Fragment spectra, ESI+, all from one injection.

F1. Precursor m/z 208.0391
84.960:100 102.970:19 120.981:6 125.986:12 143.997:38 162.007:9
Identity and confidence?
Reads as calcium adduct ion (CaC7H10N3O2+). Observed at 1352 s.

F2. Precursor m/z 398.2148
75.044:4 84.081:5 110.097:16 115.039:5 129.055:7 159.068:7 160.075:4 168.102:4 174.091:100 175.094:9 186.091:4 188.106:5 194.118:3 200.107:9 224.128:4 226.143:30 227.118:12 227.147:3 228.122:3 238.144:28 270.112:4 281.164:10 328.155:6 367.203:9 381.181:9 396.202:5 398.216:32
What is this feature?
Likely formula C23H28N2O4 ([M+H]+, ion C23H29N2O4+). What was isolated is the M+1 isotope of that ion. Observed at 1350 s.

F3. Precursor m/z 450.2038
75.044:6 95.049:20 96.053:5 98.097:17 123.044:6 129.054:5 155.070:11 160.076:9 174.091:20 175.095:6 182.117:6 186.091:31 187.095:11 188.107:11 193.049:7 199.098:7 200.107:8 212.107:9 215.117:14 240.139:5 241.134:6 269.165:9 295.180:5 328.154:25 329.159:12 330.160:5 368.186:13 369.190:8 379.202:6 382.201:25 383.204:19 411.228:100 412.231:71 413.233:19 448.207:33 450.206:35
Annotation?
Fragments with one fitting formula: 98.097 C6H12N+, 75.044 C3H7O2+. Observed at 1352 s.

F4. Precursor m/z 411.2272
75.044:6[C3H7O2+] 95.049:11[C6H7O+] 98.096:12[C6H12N+] 123.080:3[C8H11O+] 155.070:4[C8H11O3+] 160.076:6[C10H10NO+] 174.092:12[C11H12NO+] 177.091:2[C11H13O2+] 186.092:13[C12H12NO+] 188.107:5[C12H14NO+] 199.085:7[C9H13NO4+•] 200.108:3[C13H14NO+] 212.107:4[C14H14NO+] 215.082:2[C12H11N2O2+] 215.118:5[C13H15N2O+] 227.119:2[C14H15N2O+] 238.144:3[C13H20NO3+] 240.137:6[C16H18NO+] 241.135:4[C15H17N2O+] 266.154:3[C18H20NO+] 267.113:4[C16H15N2O2+] 269.165:4[C17H21N2O+] 295.177:3[C16H25NO4+•] 312.113:4 326.126:3[C18H18N2O4+•] 328.155:6[C19H22NO4+ (loss of C5H9N)] 335.138:3 336.159:2[C21H22NO3+ (loss of C3H9NO)] 363.132:3 368.187:7[C22H26NO4+ (loss of C2H5N)] 369.190:3 379.201:4[C23H27N2O3+ (loss of CH4O)] 382.201:17[C23H28NO4+ (loss of CH3N)] 383.202:5 409.216:3 411.227:100[precursor]
Identity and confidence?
Tentative composition C24H31N2O4+. Observed at 1347 s.

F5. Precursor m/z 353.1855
75.044:1[C3H7O2+] 91.054:2[C7H7+] 148.086:1 230.140:2 251.118:1[C16H15N2O+] 263.117:1[C17H15N2O+ (loss of C4H10O2)] 264.126:2[C17H16N2O+•] 265.132:2[C17H17N2O+ (loss of C4H8O2)] 266.138:1 267.131:1 279.117:1 279.149:10[C18H19N2O+ (loss of C3H6O2)] 279.177:1 280.153:2 294.082:1 303.094:1 309.119:1 319.143:1[C20H19N2O2+ (loss of CH6O)] 321.159:2[C20H21N2O2+ (loss of CH4O)] 323.138:10[C19H19N2O3+ (loss of C2H6)] 323.176:1[C20H23N2O2+ (loss of CH2O)] 324.141:3 325.123:4 335.140:1 336.145:1 337.154:7[C20H21N2O3+ (loss of CH4)] 338.162:4[C20H22N2O3+•] 339.165:1 351.170:6 351.210:1 353.185:100[precursor]
Annotation?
Likely formula C21H24N2O3 ([M+H]+, ion C21H25N2O3+). Observed at 1353 s.

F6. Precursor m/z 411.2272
75.044:6[C3H7O2+] 95.049:7[C6H7O+] 98.096:8[C6H12N+] 160.075:5[C10H10NO+] 174.091:13[C11H12NO+] 186.092:9[C12H12NO+] 188.107:8[C12H14NO+] 199.086:22[C12H11N2O+] 213.102:6[C13H13N2O+] 214.109:7[C13H14N2O+•] 215.082:5[C12H11N2O2+] 240.138:6[C16H18NO+] 265.098:5[C16H13N2O2+] 267.112:5[C16H15N2O2+] 279.148:4[C18H19N2O+] 295.072:4 295.180:6[C19H23N2O+] 313.126:13 323.139:5[C19H19N2O3+ (loss of C5H12O)] 326.126:5[C18H18N2O4+•] 328.155:5[C19H22NO4+ (loss of C5H9N)] 333.122:5 349.155:5[C21H21N2O3+ (loss of C3H10O)] 363.133:9 364.140:5 368.186:8[C22H26NO4+ (loss of C2H5N)] 379.164:20 379.203:4[C23H27N2O3+ (loss of CH4O)] 380.167:8 381.181:6[C22H25N2O4+ (loss of C2H6)] 382.199:13 393.143:10 395.159:5 409.173:8 409.215:7 411.228:100[precursor]
What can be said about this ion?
Tentative composition C24H31N2O4+. Observed at 1351 s.

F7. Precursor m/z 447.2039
95.049:15[C6H7O+] 98.097:11[C6H12N+] 123.044:3 155.070:7[C8H11O3+] 160.075:6[C10H10NO+] 174.091:13[C11H12NO+] 186.091:24[C12H12NO+] 188.107:9[C12H14NO+] 199.100:5[C10H16ClN2+] 200.107:9[C13H14NO+] 212.107:8[C14H14NO+] 215.118:8[C13H15N2O+] 227.117:6 228.139:3 236.106:3 238.144:3 240.139:5[C16H18NO+] 241.134:5[C15H17N2O+] 252.139:3 266.154:4[C18H20NO+] 268.133:3 269.164:8 295.180:4 296.127:7[C18H18NO3+] 328.154:27[C19H22NO4+] 329.158:6 336.159:3 368.185:12[C22H26NO4+ (loss of C2H6ClN)] 379.200:8[C23H27N2O3+ (loss of CH5ClO)] 382.201:19[C23H28NO4+ (loss of CH4ClN)] 411.227:100[C24H31N2O4+ (loss of HCl)] 412.231:26 447.204:85[precursor]
Annotation?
Tentative composition C24H32ClN2O4+. Observed at 1353 s.

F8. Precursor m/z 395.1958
75.044:2[C3H7O2+] 108.081:2[C7H10N+] 123.081:1[C8H11O+] 174.091:15[C11H12NO+] 186.091:2[C12H12NO+] 199.087:1[C12H11N2O+] 200.107:2[C13H14NO+] 211.087:2[C13H11N2O+] 212.094:5[C13H12N2O+•] 224.128:3[C12H18NO3+] 225.103:1[C14H13N2O+] 227.118:21[C14H15N2O+] 236.129:3[C13H18NO3+] 237.102:3[C15H13N2O+] 239.119:1[C15H15N2O+] 251.117:4[C16H15N2O+] 252.126:2 253.133:2[C16H17N2O+] 279.149:6[C18H19N2O+] 281.132:1[C22H17+] 281.164:17[C18H21N2O+] 309.124:1[C18H17N2O3+ (loss of C5H10O)] 333.123:1[C20H17N2O3+ (loss of C3H10O)] 349.154:2[C21H21N2O3+ (loss of C2H6O)] 363.131:1 363.172:1[C22H23N2O3+ (loss of CH4O)] 365.187:2[C22H25N2O3+ (loss of CH2O)] 367.166:1[C21H23N2O4+ (loss of C2H4)] 377.151:1 378.154:2 379.163:2[C22H23N2O4+ (loss of CH4)] 380.172:11[C22H24N2O4+•] 381.180:21[C22H25N2O4+ (loss of CH2)] 382.187:5[C22H26N2O4+•] 393.183:6 395.197:100[precursor]
Annotation?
Likely formula C23H26N2O4 ([M+H]+, ion C23H27N2O4+). Observed at 1350 s.

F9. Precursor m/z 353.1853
91.054:2[C7H7+] 230.139:3 251.118:1[C16H15N2O+] 263.117:2[C17H15N2O+ (loss of C4H10O2)] 264.126:1[C17H16N2O+•] 265.133:2[C17H17N2O+ (loss of C4H8O2)] 279.149:10[C18H19N2O+ (loss of C3H6O2)] 280.153:2 281.127:1 293.163:1 294.080:1 309.122:1[C18H17N2O3+ (loss of C3H8)] 321.161:2[C20H21N2O2+ (loss of CH4O)] 323.139:11[C19H19N2O3+ (loss of C2H6)] 324.141:3 325.125:2 325.158:1 335.139:2 336.145:1 337.154:8[C20H21N2O3+ (loss of CH4)] 338.160:4 339.164:1 351.169:6 353.185:100[precursor]
Which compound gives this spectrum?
Likely formula C21H24N2O3 ([M+H]+, ion C21H25N2O3+). Observed at 1349 s.

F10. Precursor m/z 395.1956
75.044:3[C3H7O2+] 108.081:2[C7H10N+] 160.076:1[C10H10NO+] 174.091:13[C11H12NO+] 186.092:2[C12H12NO+] 199.087:2[C12H11N2O+] 200.108:2[C13H14NO+] 211.087:2[C13H11N2O+] 212.093:4[C13H12N2O+•] 224.128:4[C12H18NO3+] 227.118:19[C14H15N2O+] 236.129:3[C13H18NO3+] 237.103:3[C15H13N2O+] 238.110:2 239.118:3[C15H15N2O+] 251.117:5[C16H15N2O+] 252.124:2[C13H18NO4+] 253.134:2[C16H17N2O+] 279.149:6[C18H19N2O+] 281.164:17[C18H21N2O+] 309.124:1[C18H17N2O3+ (loss of C5H10O)] 331.145:3[C21H19N2O2+ (loss of C2H8O2)] 334.133:1 335.139:4[C20H19N2O3+ (loss of C3H8O)] 349.154:6[C21H21N2O3+ (loss of C2H6O)] 362.125:2 363.133:2 365.187:6[C22H25N2O3+ (loss of CH2O)] 367.164:5[C21H23N2O4+ (loss of C2H4)] 368.168:1 377.152:1 380.173:11[C22H24N2O4+•] 381.180:28[C22H25N2O4+ (loss of CH2)] 382.190:4[C22H26N2O4+•] 393.183:6 395.197:100[precursor]
Best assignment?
Likely formula C23H26N2O4 ([M+H]+, ion C23H27N2O4+). Observed at 1354 s.

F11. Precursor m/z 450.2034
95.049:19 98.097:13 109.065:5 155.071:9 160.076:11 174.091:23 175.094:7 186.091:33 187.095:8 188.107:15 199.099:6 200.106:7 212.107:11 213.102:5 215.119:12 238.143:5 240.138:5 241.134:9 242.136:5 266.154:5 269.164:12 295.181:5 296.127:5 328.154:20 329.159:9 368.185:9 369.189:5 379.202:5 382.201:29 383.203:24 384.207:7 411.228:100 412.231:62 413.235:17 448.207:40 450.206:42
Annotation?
Fragments with one fitting formula: 155.071 C8H11O3+, 98.097 C6H12N+. Observed at 1349 s.

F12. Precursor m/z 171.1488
55.055:4[C4H7+] 57.070:2 72.045:48[C3H6NO+ (loss of C6H13N)] 83.086:14[C6H11+ (loss of C3H8N2O)] 88.953:3 89.071:73[C3H9N2O+ (loss of C6H10)] 90.075:2 171.149:100[precursor]
Which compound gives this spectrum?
Likely formula C9H18N2O ([M+H]+, ion C9H19N2O+). Observed at 1347 s.
Ranked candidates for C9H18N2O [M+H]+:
- 0.14 3-Cyclohexyl-1,1-dimethylurea, CN(C)C(=O)NC1CCCCC1
- 0.86 none of these

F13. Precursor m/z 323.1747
54.059:1 101.940:1 234.114:1 235.124:2[C16H15N2+ (loss of C4H8O2)] 249.138:15[C17H17N2+ (loss of C3H6O2)] 250.142:3 263.153:1[C18H19N2+ (loss of C2H4O2)] 279.114:1[C17H15N2O2+ (loss of C3H8)] 291.149:3[C19H19N2O+ (loss of CH4O)] 292.150:1 293.128:12[C18H17N2O2+ (loss of C2H6)] 294.129:3 295.142:1 307.106:2 321.124:1 321.159:7 323.175:100[precursor]
Which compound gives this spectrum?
Likely formula C20H22N2O2 ([M+H]+, ion C20H23N2O2+). Observed at 1347 s.

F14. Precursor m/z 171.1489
55.055:4[C4H7+] 72.045:50[C3H6NO+ (loss of C6H13N)] 83.086:13[C6H11+ (loss of C3H8N2O)] 88.953:3 89.071:71[C3H9N2O+ (loss of C6H10)] 90.074:2 171.149:100[precursor]
Annotation?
Likely formula C9H18N2O ([M+H]+, ion C9H19N2O+). Observed at 1352 s.
Ranked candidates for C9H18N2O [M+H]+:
- 0.14 3-Cyclohexyl-1,1-dimethylurea, CN(C)C(=O)NC1CCCCC1
- 0.86 none of these

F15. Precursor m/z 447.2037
75.044:4[C3H7O2+] 95.049:14[C6H7O+] 98.097:10[C6H12N+] 155.070:6[C8H11O3+] 160.076:5[C10H10NO+] 174.091:12[C11H12NO+] 186.091:23[C12H12NO+] 188.107:8[C12H14NO+] 199.099:6[C10H16ClN2+] 200.107:5[C13H14NO+] 212.108:3 214.123:3 215.117:8[C13H15N2O+] 240.138:5 266.154:5[C18H20NO+] 269.164:8 295.181:4 296.128:4[C18H18NO3+] 328.154:17[C19H22NO4+] 329.159:4 336.160:4[C21H22NO3+] 350.175:4[C22H24NO3+ (loss of C2H8ClNO)] 368.186:9[C22H26NO4+ (loss of C2H6ClN)] 379.200:7[C23H27N2O3+ (loss of CH5ClO)] 382.201:28[C23H28NO4+ (loss of CH4ClN)] 383.203:10 411.228:100[C24H31N2O4+ (loss of HCl)] 412.231:22 447.204:70[precursor]
Annotation?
Tentative composition C24H32ClN2O4+. Observed at 1346 s.

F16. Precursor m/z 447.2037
75.044:5[C3H7O2+] 95.049:17[C6H7O+] 98.097:17[C6H12N+] 123.044:3 155.070:8[C8H11O3+] 160.076:6[C10H10NO+] 174.091:21[C11H12NO+] 186.091:29[C12H12NO+] 188.107:10[C12H14NO+] 199.099:3 200.107:6[C13H14NO+] 212.107:7[C14H14NO+] 215.118:10[C13H15N2O+] 238.144:4 240.137:8 241.134:5 252.138:3 266.154:7[C18H20NO+] 269.166:7 282.112:3 295.181:5[C19H23N2O+] 296.129:8[C18H18NO3+] 328.154:20[C19H22NO4+] 336.161:6[C21H22NO3+] 350.176:4 368.186:11[C22H26NO4+ (loss of C2H6ClN)] 369.191:4 379.199:6 382.201:32[C23H28NO4+ (loss of CH4ClN)] 383.204:8 411.228:100[C24H31N2O4+ (loss of HCl)] 412.231:28 447.204:99[precursor]
Annotation?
Tentative composition C24H32ClN2O4+. Observed at 1350 s.

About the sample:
Species: Mitragyna speciosa
Acquired on: Q Exactive Plus
Method: positive mode, Q Exactive Plus
Strain: red vein
Material: leaf
Title: Mitragyna speciosa alkaloid fraction from MeOH crude extract
Accession: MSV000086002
